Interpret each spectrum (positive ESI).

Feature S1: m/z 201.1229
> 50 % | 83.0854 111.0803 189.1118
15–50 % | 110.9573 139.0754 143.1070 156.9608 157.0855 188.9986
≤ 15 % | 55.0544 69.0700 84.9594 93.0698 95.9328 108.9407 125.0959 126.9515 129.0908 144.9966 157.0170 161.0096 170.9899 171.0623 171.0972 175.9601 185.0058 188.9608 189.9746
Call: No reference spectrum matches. No formula scored well. Eluted at 567 s.

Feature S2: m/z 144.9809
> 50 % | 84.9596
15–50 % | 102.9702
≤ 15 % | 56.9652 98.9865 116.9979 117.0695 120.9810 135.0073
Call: Reads as inorganic or metal-containing ion. Confidence 0.80. Eluted at 569 s.

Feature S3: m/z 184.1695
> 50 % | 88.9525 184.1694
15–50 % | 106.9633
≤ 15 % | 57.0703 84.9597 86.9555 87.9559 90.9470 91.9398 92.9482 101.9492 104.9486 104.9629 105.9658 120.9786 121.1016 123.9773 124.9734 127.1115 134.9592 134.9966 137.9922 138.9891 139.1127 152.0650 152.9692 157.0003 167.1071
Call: Tentative composition C11H22NO+. This spectrum alone may not be enough to confirm it. Some main peaks are unassigned, so the spectrum may be mixed. Eluted at 573 s.

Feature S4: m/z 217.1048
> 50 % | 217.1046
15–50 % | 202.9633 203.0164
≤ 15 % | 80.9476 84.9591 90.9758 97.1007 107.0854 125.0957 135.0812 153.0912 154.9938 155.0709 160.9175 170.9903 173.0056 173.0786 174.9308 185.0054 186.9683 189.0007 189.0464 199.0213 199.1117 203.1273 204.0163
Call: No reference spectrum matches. No formula scored well. Eluted at 600 s.

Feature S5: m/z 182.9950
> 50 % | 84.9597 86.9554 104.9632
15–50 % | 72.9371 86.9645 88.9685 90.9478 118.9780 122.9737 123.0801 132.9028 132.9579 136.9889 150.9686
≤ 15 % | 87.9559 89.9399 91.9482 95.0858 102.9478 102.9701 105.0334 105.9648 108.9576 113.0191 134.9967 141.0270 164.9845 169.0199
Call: Reads as inorganic or metal-containing ion. Confidence 0.80. Eluted at 619 s.

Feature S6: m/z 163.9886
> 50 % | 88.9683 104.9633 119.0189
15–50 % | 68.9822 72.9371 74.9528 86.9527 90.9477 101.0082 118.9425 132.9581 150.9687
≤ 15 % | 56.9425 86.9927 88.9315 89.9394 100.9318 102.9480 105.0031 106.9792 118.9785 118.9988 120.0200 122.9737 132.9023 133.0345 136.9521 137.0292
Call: Reads as inorganic or metal-containing ion. Confidence 0.80. Eluted at 634 s.

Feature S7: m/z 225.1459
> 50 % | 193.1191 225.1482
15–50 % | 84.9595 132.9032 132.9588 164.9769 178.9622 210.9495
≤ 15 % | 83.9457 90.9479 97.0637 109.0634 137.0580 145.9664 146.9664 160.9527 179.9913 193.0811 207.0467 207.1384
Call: Tentative composition C11H22NaO3+. Eluted at 636 s.

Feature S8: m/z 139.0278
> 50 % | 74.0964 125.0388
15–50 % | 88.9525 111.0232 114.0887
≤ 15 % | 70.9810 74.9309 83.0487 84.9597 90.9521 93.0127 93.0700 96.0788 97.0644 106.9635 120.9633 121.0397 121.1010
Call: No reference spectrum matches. No formula scored well. Eluted at 638 s.

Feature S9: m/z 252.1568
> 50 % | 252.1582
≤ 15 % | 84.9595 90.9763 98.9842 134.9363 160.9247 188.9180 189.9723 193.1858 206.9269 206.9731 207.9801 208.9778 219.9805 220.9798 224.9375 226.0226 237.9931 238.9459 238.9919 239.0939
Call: Tentative composition C12H23NNaO3+. This ion alone may not settle the call. Eluted at 649 s.

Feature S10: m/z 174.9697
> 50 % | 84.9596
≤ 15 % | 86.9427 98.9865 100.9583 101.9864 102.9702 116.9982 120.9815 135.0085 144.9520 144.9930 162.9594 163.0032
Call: Reads as inorganic or metal-containing ion. Confidence 0.80. Eluted at 649 s.

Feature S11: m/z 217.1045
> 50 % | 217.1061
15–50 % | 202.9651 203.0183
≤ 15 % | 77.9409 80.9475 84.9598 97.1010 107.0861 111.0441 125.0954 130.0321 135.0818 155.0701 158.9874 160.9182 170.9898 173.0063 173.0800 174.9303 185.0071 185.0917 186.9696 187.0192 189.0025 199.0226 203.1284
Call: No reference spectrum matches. No formula scored well. Eluted at 657 s.

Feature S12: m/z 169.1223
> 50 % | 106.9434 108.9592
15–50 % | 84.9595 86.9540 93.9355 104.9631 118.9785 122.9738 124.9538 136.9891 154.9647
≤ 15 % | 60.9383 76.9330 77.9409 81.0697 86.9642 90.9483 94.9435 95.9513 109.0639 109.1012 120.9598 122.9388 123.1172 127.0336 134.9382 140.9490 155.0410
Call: C10H17O2+; most likely C10H16O2 as [M+H]+. No structure assigned. Some main peaks are unassigned, so the spectrum may be mixed. Eluted at 662 s.

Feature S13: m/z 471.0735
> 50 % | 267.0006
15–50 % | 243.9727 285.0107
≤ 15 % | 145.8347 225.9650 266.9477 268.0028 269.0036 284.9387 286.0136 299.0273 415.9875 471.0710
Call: Reads as siloxane background ion. Confidence 0.95. Eluted at 662 s.

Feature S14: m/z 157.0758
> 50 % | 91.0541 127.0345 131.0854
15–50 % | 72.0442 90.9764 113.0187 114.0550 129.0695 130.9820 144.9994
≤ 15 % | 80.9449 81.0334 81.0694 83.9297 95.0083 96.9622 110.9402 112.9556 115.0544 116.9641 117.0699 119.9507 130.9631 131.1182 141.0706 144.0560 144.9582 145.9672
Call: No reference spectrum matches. No formula scored well. Eluted at 663 s.

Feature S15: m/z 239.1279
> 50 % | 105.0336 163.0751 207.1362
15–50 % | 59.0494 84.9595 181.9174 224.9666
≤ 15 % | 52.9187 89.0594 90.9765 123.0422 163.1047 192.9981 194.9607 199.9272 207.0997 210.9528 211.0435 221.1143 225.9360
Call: Fragment formulas: 163.0751 C10H11O2+, 105.0336 C7H5O+, 59.0494 C3H7O+. C13H19O4+; most likely C13H18O4 as [M+H]+. No structure assigned. Confidence 0.70. Eluted at 665 s.

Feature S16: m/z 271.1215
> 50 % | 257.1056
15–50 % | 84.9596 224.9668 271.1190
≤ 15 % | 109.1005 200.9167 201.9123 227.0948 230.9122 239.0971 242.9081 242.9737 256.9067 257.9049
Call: Reads as metal adduct ion. Confidence 0.72. Eluted at 686 s.

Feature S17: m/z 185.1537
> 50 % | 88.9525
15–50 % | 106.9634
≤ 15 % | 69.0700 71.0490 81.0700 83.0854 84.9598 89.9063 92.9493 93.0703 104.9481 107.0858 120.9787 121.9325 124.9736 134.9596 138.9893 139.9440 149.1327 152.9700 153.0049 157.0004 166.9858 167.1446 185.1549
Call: Tentative composition C11H21O2+. Some main peaks are unassigned, so the spectrum may be mixed. Eluted at 692 s.

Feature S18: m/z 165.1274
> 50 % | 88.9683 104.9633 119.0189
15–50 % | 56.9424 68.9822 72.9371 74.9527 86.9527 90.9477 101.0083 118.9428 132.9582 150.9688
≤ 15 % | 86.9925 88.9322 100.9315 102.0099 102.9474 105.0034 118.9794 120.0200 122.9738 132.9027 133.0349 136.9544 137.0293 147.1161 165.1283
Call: Tentative composition C11H17O+. May be an in-source fragment. Some main peaks are unassigned, so the spectrum may be mixed. Eluted at 693 s.

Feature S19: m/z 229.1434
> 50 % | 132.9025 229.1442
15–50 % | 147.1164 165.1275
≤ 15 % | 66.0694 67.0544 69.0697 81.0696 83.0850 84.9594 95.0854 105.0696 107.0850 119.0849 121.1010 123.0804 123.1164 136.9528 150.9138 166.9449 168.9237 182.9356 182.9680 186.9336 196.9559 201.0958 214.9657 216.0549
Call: C12H21O4+; most likely C12H20O4 as [M+H]+. No structure assigned. Eluted at 694 s.

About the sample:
Organism or sample type: Mus musculus
MS platform: Q Exactive HF
Material: pancreatic islets
Data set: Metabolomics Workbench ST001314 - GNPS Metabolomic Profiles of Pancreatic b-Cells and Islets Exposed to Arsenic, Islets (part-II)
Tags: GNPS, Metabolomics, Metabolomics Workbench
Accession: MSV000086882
